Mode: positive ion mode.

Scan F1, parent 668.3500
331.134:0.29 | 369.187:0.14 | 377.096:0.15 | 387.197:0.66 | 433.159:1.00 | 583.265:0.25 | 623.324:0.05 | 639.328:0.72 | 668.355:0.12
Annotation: Ranked ion formulas (unconfirmed): C37H50NO10+ (95% of fragment height). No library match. tR 28.6 min.

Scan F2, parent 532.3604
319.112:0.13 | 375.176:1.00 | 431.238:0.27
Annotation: Ranked ion formulas (unconfirmed): C38H46NO+ (95% of fragment height). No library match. tR 29.0 min.

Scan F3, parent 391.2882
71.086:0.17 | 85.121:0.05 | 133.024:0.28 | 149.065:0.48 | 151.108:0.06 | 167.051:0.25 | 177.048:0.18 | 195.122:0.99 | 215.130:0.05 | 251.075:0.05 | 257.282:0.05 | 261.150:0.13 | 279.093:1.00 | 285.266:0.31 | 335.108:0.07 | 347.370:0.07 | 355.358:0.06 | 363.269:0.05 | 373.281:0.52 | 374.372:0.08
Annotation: Best ion formula, uncertain: C24H39O4+. Much of the strong signal is not assigned to this ion. tR 29.0 min.

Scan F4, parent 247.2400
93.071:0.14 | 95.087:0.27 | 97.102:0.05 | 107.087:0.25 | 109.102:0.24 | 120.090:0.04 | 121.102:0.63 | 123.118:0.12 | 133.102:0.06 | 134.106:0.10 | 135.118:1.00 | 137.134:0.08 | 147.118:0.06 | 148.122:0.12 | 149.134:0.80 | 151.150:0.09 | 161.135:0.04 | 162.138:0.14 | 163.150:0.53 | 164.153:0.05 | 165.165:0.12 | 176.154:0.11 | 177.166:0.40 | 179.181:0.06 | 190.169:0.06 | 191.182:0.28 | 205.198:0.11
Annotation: Small ions: 97.102 C7H13+. Formula: undetermined. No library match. tR 29.2 min.

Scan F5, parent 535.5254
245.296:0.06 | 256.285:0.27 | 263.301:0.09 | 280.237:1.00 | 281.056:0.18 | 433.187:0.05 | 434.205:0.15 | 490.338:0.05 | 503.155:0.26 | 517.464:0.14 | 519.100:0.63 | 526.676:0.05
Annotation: Best ion formula, uncertain: C34H67N2O2+. This ion alone may not settle the call. Much of the strong signal is not assigned to this ion. tR 29.3 min.

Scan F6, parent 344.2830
106.087:1.00 C4H12NO2+ | 143.973:0.34 | 149.990:0.34 | 154.152:0.25 | 230.983:0.31 | 283.266:0.78 C18H35O2+ loss of CH3NO2 | 289.744:0.35
Annotation: Best ion formula, uncertain: C19H38NO4+. tR 29.3 min.

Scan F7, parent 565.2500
120.983:0.08 | 159.083:0.07 C11H11O+ | 179.049:0.11 C6H12O4P+ | 193.044:0.05 | 213.167:0.04 C16H21+ | 215.146:0.23 C15H19O+ | 223.054:0.38 C11H12O3P+ | 243.177:0.06 C17H23O+ | 271.209:0.47 C19H27O+ | 279.117:0.54 | 282.280:0.07 | 297.131:0.06 | 299.310:0.12 | 310.316:0.10 | 327.338:0.12 | 335.180:0.40 | 377.094:0.13 C15H23O7P2+ | 453.127:0.37 C21H27O7P2+ | 509.190:1.00 C25H35O7P2+ loss of C4H8 | 565.255:0.92 C29H43O7P2+ precursor
Annotation: Best ion formula, uncertain: C29H43O7P2+. tR 29.6 min.

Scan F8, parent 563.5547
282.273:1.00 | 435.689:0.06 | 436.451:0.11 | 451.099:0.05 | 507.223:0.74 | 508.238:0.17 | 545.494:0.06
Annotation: Best ion formula, uncertain: C36H71N2O2+. This ion alone may not settle the call. Much of the strong signal is not assigned to this ion. tR 30.8 min.

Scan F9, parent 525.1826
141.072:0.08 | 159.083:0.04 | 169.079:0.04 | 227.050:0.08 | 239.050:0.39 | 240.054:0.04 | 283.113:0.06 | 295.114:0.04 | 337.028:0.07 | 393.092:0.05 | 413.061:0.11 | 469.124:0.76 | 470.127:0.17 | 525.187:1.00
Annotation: Small ions: 141.072 C11H9+. Ranked ion formulas (unconfirmed): C32H26N2NaO4+ (100% of fragment height); C26H29N4O6S+ (100% of fragment height). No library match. tR 31.2 min.

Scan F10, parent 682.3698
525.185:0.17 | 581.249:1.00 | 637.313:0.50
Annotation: Precursor loses C2H7N to 637.313. Ranked ion formulas (unconfirmed): C31H56NO15+ (96% of fragment height). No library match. tR 31.7 min.

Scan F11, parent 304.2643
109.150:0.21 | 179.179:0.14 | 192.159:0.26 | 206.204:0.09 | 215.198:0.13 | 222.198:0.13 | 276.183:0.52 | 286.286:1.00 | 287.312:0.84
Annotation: Composition C18H35NNaO+; not identified further. This ion alone may not settle the call. tR 31.7 min.

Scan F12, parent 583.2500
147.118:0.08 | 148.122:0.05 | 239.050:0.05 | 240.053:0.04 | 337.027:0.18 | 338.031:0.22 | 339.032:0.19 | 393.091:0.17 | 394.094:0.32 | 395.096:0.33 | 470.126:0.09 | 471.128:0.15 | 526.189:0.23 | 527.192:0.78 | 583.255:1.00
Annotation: Precursor loses C4H8 to 527.192. Small ions: 147.118 C11H15+. Formula: undetermined. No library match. tR 31.8 min.

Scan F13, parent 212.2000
95.087:0.03 C7H11+ | 97.066:0.02 C6H9O+ | 97.102:0.05 C7H13+ | 100.077:0.03 C5H10NO+ | 107.087:0.01 C8H11+ | 109.102:0.01 C8H13+ | 111.082:0.02 C7H11O+ | 111.118:0.02 C8H15+ | 114.093:0.05 C6H12NO+ loss of C7H14 | 121.102:0.03 | 123.118:0.01 C9H15+ loss of C4H11NO | 125.097:0.02 C8H13O+ loss of C5H13N | 128.108:0.04 C7H14NO+ loss of C6H12 | 135.118:0.02 C10H15+ loss of C3H11NO | 137.134:0.01 C10H17+ loss of C3H9NO | 139.113:0.02 C9H15O+ loss of C4H11N | 142.124:0.03 C8H16NO+ loss of C5H10 | 153.165:0.01 C11H21+ loss of C2H5NO | 156.140:0.02 C9H18NO+ loss of C4H8 | 177.166:0.22 C13H21+ loss of H2O + NH3 | 195.176:0.20 C13H23O+ loss of NH3 | 212.203:1.00 C13H26NO+ precursor
Annotation: Ion C13H26NO+, likely [M+H]+ of C13H25NO; structure open. tR 34.1 min.

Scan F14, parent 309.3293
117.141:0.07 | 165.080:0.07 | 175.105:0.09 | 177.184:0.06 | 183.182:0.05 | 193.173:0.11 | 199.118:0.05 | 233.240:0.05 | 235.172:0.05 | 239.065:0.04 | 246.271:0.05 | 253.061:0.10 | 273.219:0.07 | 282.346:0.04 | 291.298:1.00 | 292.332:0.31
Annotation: Best ion formula, uncertain: C20H41N2+. tR 34.1 min.

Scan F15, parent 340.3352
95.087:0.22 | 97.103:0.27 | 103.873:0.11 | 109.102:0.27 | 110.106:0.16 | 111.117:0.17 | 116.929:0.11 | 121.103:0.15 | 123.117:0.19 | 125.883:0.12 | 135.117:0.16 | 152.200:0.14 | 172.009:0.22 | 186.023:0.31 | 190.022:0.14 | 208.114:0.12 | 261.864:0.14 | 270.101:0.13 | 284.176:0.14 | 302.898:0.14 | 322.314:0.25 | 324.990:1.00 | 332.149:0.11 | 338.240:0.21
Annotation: Small ions: 121.103 C9H13+, 111.117 C8H15+, 109.102 C8H13+, 97.103 C7H13+, 95.087 C7H11+. Formula: undetermined. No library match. tR 34.2 min.

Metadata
Species: Mus musculus
MS platform: LTQ Orbitrap Velos
Preparation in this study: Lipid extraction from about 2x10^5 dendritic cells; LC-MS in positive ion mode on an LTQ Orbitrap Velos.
Treatment: untreated
Material: dendritic cells
Time: 0 h
Method: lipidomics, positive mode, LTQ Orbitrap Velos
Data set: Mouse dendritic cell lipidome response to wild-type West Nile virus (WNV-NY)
Keywords: omics, proteomics, West Nile virus
Repository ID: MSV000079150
